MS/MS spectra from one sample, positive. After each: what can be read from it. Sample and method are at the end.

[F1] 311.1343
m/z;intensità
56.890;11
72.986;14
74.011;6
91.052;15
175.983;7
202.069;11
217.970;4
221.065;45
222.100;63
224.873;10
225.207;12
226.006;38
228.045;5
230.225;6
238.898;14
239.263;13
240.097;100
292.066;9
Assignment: Likely siloxane background ion. A better scan would help confirm this. Confidence 0.93. Observed at 298 s.

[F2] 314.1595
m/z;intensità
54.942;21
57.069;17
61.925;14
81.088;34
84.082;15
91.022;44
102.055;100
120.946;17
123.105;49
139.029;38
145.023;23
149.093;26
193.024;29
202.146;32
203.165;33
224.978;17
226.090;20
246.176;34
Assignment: Best ion formula, uncertain: C15H24NO6+. Some main peaks are unassigned, so the spectrum may be mixed. Observed at 298 s.

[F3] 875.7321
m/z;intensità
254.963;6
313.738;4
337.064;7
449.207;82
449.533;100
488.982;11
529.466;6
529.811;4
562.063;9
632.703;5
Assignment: Best ion formula, uncertain: C52H100NaO8+. Another ion of the same compound would help confirm this. Some main peaks are unassigned, so the spectrum may be mixed. Observed at 298 s.

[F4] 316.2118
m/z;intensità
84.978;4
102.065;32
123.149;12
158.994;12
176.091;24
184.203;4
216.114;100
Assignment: Best ion formula, uncertain: C16H30NO5+. Confidence 0.53. Observed at 299 s.
Annotated peaks: 176.091 C7H14NO4+ (C9H16O lost); 216.114 C14H16O2+•

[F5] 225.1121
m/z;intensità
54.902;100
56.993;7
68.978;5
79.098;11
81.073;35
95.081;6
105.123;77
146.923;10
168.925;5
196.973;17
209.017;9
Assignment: Composition C12H17O4+; not identified further. A better scan would help confirm this. Observed at 299 s.

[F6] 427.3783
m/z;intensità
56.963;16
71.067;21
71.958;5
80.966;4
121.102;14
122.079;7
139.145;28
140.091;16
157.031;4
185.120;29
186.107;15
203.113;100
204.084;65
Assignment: Composition C26H51O4+; not identified further. A better scan would help confirm this. Some main peaks are unassigned, so the spectrum may be mixed. Observed at 299 s.

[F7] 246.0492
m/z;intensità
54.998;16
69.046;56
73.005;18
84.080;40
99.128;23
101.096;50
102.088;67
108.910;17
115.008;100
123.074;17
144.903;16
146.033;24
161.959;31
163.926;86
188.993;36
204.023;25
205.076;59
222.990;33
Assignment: Not annotated. Observed at 299 s.

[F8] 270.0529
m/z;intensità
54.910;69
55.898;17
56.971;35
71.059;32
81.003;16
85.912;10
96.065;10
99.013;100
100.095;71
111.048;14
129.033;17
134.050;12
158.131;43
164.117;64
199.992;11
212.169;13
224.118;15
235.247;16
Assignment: Precursor loses C2H8NO4P to 129.033. Observed at 299 s.

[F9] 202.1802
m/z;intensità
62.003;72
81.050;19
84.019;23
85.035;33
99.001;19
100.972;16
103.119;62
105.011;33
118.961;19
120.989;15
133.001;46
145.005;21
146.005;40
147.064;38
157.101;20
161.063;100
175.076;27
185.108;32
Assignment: Best ion formula, uncertain: C11H24NO2+. Some main peaks are unassigned, so the spectrum may be mixed. Observed at 299 s.

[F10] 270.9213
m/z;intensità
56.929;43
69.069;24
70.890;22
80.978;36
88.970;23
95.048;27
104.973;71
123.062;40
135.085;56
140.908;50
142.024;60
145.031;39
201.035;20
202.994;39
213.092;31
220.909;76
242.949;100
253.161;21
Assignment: No annotation. Observed at 299 s.

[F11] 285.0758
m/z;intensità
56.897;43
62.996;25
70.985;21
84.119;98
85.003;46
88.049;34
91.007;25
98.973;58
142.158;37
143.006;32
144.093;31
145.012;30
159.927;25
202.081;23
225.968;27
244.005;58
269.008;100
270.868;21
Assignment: Best ion formula, uncertain: C16H13O5+. Some main peaks are unassigned, so the spectrum may be mixed. Observed at 299 s.

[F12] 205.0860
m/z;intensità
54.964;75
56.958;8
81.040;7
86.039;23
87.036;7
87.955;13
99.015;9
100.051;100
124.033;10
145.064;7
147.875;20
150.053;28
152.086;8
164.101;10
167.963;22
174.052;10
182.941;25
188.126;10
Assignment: Best ion formula, uncertain: C12H13O3+. Some main peaks are unassigned, so the spectrum may be mixed. Observed at 299 s.

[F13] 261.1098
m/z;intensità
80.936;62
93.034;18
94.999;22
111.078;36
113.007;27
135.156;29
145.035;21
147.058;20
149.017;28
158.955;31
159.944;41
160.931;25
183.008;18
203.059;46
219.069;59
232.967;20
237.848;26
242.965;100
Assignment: No confident match or formula. Observed at 300 s.

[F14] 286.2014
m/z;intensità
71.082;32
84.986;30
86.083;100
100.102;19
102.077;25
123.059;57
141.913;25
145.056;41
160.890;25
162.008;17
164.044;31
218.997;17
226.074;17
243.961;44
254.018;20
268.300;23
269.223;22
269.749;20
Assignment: Best ion formula, uncertain: C15H28NO4+. Some main peaks are unassigned, so the spectrum may be mixed. Observed at 300 s.

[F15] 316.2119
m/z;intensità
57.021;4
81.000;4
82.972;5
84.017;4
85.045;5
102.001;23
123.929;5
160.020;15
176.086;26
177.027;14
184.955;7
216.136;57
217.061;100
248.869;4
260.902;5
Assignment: Best ion formula, uncertain: C16H30NO5+. Some main peaks are unassigned, so the spectrum may be mixed. Observed at 300 s.

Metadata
Species: Homo sapiens
Acquired on: Orbitrap Eclipse
Preparation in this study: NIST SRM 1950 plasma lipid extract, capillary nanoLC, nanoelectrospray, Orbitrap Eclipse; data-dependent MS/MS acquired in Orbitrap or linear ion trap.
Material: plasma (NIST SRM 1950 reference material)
Method: MS/MS in quadrupole linear ion trap
Project: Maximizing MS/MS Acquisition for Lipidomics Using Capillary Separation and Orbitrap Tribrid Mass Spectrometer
